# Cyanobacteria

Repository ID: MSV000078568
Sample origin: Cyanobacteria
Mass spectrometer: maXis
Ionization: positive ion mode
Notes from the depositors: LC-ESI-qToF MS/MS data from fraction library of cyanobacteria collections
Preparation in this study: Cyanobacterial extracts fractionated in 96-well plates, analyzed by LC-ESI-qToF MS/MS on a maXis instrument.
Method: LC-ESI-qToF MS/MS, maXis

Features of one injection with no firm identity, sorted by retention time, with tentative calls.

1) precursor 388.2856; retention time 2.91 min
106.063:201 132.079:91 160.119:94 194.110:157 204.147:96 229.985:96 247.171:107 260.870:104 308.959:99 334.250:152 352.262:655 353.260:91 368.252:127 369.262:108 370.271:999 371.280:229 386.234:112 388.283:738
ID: Losses from the precursor: H2O to 370.271, 2 H2O to 352.262, 3 H2O to 334.250. Peaks explained: 370.271 C24H36NO2+, 352.262 C24H34NO+, 247.171 C16H23O2+, 132.079 C9H10N+. Best ion formula, uncertain: C24H38NO3+. Confidence 0.76.

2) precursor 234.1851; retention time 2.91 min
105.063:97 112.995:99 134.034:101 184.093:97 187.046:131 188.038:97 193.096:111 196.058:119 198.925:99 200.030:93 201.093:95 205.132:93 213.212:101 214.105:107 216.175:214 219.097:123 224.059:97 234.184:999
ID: Losses from the precursor: H2O to 216.175. Best ion formula, uncertain: C15H24NO+.

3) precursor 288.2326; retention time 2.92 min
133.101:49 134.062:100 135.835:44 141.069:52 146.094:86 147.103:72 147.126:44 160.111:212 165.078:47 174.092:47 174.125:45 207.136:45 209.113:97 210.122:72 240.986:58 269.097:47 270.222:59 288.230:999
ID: Losses from the precursor: H2O to 270.222. Peaks explained: 160.111 C11H14N+, 134.062 C8H8NO+. Best ion formula, uncertain: C19H30NO+.

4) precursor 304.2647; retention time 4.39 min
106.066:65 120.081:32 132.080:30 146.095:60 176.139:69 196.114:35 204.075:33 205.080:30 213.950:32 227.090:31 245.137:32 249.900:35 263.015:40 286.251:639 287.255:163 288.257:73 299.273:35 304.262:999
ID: Losses from the precursor: H2O to 286.251. Peaks explained: 286.251 C20H32N+, 146.095 C10H12N+, 106.066 C7H8N+. Best ion formula, uncertain: C20H34NO+. Confidence 0.68.

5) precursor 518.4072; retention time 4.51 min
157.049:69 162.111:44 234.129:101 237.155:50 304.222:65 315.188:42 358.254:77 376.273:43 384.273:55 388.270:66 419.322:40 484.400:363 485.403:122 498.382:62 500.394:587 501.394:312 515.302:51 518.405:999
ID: Losses from the precursor: H2O to 500.394. Main product ions: 500.394 C28H54NO6+, 157.049 C7H9O4+. Best ion formula, uncertain: C28H56NO7+.

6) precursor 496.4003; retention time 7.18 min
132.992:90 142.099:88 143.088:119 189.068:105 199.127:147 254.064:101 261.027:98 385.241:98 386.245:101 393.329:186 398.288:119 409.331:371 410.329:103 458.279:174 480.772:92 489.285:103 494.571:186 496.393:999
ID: Main product ions: 410.329 C24H44NO4+, 409.331 C25H45O4+, 398.288 C22H40NO5+. Best ion formula, uncertain: C29H54NO5+.

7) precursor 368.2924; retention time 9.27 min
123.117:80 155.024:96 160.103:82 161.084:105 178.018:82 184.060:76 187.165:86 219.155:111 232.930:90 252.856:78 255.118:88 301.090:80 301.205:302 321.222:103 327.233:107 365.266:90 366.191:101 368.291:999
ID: Best ion formula, uncertain: C23H39NNaO+. This ion alone may not settle the call.

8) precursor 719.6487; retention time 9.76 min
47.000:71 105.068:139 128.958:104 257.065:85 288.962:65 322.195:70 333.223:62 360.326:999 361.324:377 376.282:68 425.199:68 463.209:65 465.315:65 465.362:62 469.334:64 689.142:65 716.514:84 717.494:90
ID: Best ion formula, uncertain: C48H83N2O2+. This ion alone may not settle the call. Confidence 0.62.
